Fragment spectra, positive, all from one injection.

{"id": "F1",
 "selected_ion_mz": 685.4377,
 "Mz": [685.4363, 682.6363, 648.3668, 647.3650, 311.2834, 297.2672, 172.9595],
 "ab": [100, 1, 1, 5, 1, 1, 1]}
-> Ion formula probably C42H63NaO4P+. This ion alone may not settle the call. Retention 7.7 min.

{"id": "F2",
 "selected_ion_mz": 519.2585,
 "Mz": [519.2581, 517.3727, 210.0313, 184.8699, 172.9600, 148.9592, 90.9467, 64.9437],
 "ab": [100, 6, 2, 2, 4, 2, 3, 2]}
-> Ion formula probably C27H34F3N4O3+. A better scan would help confirm this. Retention 8.1 min.

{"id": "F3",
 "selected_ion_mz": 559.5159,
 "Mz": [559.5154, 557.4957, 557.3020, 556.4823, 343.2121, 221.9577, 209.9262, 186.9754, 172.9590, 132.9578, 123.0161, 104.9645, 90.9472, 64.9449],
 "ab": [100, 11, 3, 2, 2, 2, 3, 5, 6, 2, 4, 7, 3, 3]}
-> Reads as inorganic or metal-containing ion. Retention 8.2 min.

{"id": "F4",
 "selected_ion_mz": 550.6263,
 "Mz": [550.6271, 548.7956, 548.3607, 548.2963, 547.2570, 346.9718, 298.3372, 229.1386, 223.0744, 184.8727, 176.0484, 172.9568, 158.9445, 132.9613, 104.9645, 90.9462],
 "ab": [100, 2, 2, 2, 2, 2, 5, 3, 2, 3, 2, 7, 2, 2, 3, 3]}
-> Reads as inorganic or metal-containing ion. A better scan would help confirm this. Retention 8.2 min.

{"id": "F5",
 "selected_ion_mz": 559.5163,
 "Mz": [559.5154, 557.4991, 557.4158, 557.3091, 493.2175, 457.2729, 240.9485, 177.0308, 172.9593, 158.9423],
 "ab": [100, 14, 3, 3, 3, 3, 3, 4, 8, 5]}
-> Reads as inorganic or metal-containing ion. A better scan would help confirm this. Retention 8.3 min.

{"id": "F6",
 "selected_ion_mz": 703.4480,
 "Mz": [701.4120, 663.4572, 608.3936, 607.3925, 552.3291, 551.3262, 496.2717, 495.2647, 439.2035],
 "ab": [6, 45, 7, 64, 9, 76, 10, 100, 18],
 "ion": ["", "", "", "C38H56O4P+ loss of C4H9NaO", "", "C32H49NaO4P+ loss of C10H16O", "", "", "C26H32O4P+"]}
-> Ion formula probably C42H65NaO5P+. Retention 8.4 min.

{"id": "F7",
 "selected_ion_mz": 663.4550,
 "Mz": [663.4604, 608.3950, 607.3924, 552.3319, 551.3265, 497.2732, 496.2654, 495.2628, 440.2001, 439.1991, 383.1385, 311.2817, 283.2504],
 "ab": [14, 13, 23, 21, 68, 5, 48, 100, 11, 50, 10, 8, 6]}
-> Composition C42H64O4P+; not identified further. A better scan would help confirm this. Retention 8.4 min.

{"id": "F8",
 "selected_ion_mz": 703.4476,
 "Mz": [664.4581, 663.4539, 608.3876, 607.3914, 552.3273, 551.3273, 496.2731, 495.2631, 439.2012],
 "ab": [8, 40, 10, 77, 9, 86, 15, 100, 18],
 "ion": ["", "C42H64O4P+ loss of HNaO", "", "C38H56O4P+ loss of C4H9NaO", "", "", "C30H41O4P+•", "C28H41NaO4P+", "C24H33NaO4P+"]}
-> Ion formula probably C42H65NaO5P+. Retention 8.5 min.

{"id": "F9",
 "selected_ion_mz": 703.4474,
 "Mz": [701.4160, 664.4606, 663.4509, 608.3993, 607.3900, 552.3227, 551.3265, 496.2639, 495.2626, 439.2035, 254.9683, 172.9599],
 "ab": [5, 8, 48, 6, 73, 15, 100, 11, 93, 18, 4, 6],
 "ion": ["", "", "", "", "", "", "C32H49NaO4P+ loss of C10H16O", "", "C28H41NaO4P+", "C26H32O4P+", "", ""]}
-> Ion formula probably C42H65NaO5P+. Retention 8.5 min.

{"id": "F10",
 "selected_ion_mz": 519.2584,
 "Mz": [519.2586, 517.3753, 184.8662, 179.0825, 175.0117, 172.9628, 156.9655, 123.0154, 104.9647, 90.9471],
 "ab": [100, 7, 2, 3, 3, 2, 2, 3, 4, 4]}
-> Ion formula probably C27H34F3N4O3+. A better scan would help confirm this. Retention 8.9 min.

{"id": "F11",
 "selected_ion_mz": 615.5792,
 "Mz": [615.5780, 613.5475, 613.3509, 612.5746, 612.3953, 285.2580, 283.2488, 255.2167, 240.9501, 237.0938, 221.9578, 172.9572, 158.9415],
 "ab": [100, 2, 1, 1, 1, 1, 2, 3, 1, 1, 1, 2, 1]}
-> Reads as inorganic or metal-containing ion. Retention 8.9 min.

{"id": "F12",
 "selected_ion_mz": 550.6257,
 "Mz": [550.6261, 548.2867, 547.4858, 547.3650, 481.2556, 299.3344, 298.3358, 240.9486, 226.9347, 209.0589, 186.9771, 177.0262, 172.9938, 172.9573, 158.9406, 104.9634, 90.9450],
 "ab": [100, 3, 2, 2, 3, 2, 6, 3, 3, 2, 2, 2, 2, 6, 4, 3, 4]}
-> Reads as inorganic or metal-containing ion. Retention 9.0 min.

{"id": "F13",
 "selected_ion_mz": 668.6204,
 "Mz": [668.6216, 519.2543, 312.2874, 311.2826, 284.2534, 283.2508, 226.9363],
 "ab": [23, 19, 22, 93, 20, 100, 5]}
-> Ion formula probably C41H82NO5+. The call may need more than this one scan. Retention 9.0 min.

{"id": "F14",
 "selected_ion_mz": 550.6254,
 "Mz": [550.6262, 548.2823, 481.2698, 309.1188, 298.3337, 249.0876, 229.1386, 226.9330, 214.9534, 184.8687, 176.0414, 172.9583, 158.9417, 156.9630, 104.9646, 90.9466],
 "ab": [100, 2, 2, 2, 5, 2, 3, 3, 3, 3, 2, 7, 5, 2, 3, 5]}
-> Reads as inorganic or metal-containing ion. Retention 9.1 min.

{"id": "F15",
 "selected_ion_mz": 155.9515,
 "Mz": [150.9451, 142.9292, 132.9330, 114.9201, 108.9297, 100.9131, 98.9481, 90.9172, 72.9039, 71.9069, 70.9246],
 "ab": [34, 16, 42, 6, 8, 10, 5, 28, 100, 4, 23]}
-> Reads as inorganic or metal-containing ion. Retention 9.5 min.

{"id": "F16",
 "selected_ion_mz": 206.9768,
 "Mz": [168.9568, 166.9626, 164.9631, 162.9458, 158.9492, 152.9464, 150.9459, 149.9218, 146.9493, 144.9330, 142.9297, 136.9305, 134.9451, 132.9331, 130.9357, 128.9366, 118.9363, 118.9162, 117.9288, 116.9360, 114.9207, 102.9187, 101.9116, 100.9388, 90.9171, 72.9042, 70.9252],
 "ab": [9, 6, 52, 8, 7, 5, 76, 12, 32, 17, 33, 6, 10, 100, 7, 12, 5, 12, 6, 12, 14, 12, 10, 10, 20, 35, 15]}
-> Reads as inorganic or metal-containing ion. Retention 9.5 min.

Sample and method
Source: Staphylococcus sp.
Instrument: impact HD
Preparation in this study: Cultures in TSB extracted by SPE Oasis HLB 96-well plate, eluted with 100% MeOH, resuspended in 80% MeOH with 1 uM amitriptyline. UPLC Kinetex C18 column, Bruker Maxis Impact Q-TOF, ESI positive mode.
Extract: SPE HLB, 100% MeOH elution
Setting: human skin isolate
Material: culture extract of skin isolate
Medium: TSB
Dataset: Human Skin Microbiome Isolates
